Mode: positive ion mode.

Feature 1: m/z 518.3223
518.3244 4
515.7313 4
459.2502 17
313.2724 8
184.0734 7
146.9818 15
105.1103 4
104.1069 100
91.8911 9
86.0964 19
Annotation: Likely the lipid LPC 16:0 (C24H50NO7P, [M+Na]+). (p = 0.70). Elutes at 5.4 min.
Peaks: 518.3244: C24H50NNaO7P+ (precursor); 146.9818: C2H5NaO4P+; 104.1069: C5H14NO+; 86.0964: C5H12N+

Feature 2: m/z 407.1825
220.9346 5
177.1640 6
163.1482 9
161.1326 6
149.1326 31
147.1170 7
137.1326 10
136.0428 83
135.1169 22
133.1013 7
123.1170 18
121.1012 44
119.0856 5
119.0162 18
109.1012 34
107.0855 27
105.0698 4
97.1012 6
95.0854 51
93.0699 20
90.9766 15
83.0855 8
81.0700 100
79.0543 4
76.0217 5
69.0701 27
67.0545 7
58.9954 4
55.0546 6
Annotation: By mass alone: 163.1482 C12H19+, 161.1326 C12H17+, 149.1326 C11H17+, 147.1170 C11H15+, 137.1326 C10H17+, 135.1169 C10H15+, 133.1013 C10H13+, 123.1170 C9H15+, 121.1012 C9H13+, 119.0856 C9H11+, 109.1012 C8H13+, 107.0855 C8H11+, 97.1012 C7H13+, 95.0854 C7H11+, 93.0699 C7H9+, 83.0855 C6H11+, 81.0700 C6H9+, 69.0701 C5H9+, 67.0545 C5H7+, 55.0546 C4H7+. No confident formula. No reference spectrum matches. Elutes at 5.4 min.

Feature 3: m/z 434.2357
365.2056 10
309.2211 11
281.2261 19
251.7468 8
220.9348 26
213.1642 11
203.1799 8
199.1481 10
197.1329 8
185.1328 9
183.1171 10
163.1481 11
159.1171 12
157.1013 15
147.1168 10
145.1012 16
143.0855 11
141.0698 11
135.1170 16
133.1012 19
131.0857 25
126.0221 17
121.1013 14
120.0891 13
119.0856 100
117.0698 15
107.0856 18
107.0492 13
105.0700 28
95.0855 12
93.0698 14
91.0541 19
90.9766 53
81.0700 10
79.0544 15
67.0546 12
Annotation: Ion C24H36NO4S+, likely [M+H]+ of C24H35NO4S; structure open. (p = 0.82). Elutes at 5.6 min.
Peaks: 309.2211: C22H29O+; 281.2261: C21H29+; 213.1642: C16H21+; 203.1799: C15H23+; 199.1481: C15H19+; 197.1329: C15H17+; 185.1328: C14H17+; 183.1171: C14H15+; 163.1481: C12H19+; 159.1171: C12H15+; 157.1013: C12H13+; 147.1168: C11H15+; 145.1012: C11H13+; 143.0855: C11H11+; 141.0698: C11H9+; 135.1170: C10H15+; 133.1012: C10H13+; 131.0857: C10H11+; 126.0221: C2H8NO3S+; 121.1013: C9H13+; 119.0856: C9H11+; 117.0698: C9H9+; 107.0856: C8H11+; 107.0492: C7H7O+; 105.0700: C8H9+; 95.0855: C7H11+; 93.0698: C7H9+; 91.0541: C7H7+; 81.0700: C6H9+; 79.0544: C6H7+; 67.0546: C5H7+

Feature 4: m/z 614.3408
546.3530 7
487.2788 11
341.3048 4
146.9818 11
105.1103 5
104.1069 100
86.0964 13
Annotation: By mass alone: 104.1069 C5H14NO+, 86.0964 C5H12N+. No confident formula. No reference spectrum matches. Elutes at 5.8 min.

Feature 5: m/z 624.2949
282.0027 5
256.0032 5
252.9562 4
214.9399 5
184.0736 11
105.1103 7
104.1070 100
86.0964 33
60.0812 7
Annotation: By mass alone: 104.1070 C5H14NO+, 86.0964 C5H12N+, 60.0812 C3H10N+. No confident formula. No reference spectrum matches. Elutes at 5.8 min.

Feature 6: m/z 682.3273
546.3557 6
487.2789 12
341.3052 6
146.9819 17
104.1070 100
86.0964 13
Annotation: By mass alone: 104.1070 C5H14NO+, 86.0964 C5H12N+. No confident formula. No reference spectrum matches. Elutes at 5.8 min.

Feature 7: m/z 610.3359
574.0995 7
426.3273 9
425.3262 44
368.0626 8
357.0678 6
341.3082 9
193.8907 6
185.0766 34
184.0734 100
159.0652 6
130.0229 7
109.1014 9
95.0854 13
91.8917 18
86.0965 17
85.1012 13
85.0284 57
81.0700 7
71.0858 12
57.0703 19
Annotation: A weak lead: PS 22:1;O, C28H52NO11P, [M+H]+. (p = 0.89). Elutes at 6.1 min.
Peaks: 425.3262: C25H45O5+; 184.0734: C5H15NO4P+; 159.0652: C7H11O4+; 109.1014: C8H13+; 95.0854: C7H11+; 86.0965: C5H12N+; 85.1012: C6H13+; 85.0284: C4H5O2+; 81.0700: C6H9+; 71.0858: C5H11+; 57.0703: C4H9+

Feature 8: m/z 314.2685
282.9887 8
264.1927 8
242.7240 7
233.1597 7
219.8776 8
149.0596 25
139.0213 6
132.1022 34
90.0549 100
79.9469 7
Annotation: [M+H]+ of C18H35NO3; a weak lead is 2-(pentadecanoylamino)propanoic acid, CCCCCCCCCCCCCCC(=O)NC(C)C(=O)O or something close to it. Class: Carboxylic acids and derivatives. (p = 0.50). Elutes at 6.3 min.
Peaks: 132.1022: C6H14NO2+; 90.0549: C3H8NO2+

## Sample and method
Species: Mus sp.
Mass spectrometer: Q Exactive
This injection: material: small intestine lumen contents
Dataset: Mice GI lumen contents
Keywords: Metabolomics, Mice, Mice GI contents
